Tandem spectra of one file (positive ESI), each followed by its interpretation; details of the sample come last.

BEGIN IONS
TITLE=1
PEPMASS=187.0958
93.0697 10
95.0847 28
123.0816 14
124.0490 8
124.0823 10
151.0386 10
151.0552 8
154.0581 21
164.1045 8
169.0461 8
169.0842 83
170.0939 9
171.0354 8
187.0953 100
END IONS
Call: Likely formula C9H14O4 ([M+H]+, ion C9H15O4+). Retention 2.2 min.
Structure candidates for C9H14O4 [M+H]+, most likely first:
3-(5-methyl-2-oxooxolan-3-yl)butanoic acid, CC1CC(C(C)CC(=O)O)C(=O)O1, p=9%
3-(5,5-dimethyl-2-oxooxolan-3-yl)propanoic acid, CC1(C)CC(CCC(=O)O)C(=O)O1, p=7%
3-(3-ethyl-2-oxooxolan-3-yl)propanoic acid, CCC1(CCC(=O)O)CCOC1=O, p=6%
SAB 2, CC1=C(C(O)C(C)C)C(=O)OC1O, p=4%
not listed, p=74%
Peak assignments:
187.0953: precursor
169.0842: C9H13O3+
123.0816: C8H11O+
95.0847: C7H11+
93.0697: C7H9+

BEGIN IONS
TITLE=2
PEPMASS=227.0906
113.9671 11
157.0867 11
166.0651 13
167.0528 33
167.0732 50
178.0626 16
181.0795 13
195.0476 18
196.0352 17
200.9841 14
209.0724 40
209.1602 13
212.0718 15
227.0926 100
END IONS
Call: Best ion formula, uncertain: C11H15O5+. This scan alone may not settle the call. Much of the strong signal is not assigned to this ion. Retention 2.2 min.

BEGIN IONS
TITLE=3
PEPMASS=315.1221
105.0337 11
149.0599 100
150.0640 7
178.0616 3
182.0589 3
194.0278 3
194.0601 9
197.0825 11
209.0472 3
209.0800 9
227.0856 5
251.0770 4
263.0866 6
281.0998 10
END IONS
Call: Best ion formula, uncertain: C18H19O5+. Retention 2.2 min.
Structure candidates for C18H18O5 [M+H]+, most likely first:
Diethylene glycol dibenzoate, O=C(OCCOCCOC(=O)c1ccccc1)c1ccccc1, p=21%
not listed, p=79%
Peak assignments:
209.0800: C11H13O4+
197.0825: C10H13O4+
149.0599: C9H9O2+
105.0337: C7H5O+

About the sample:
Organism: Homo sapiens
Mass spectrometer: maXis
Extract: 80% methanol
Treatment: decomposition of donor body outdoors
Method: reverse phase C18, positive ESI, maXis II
Clinical group: deceased
Material: skin swab
Dataset: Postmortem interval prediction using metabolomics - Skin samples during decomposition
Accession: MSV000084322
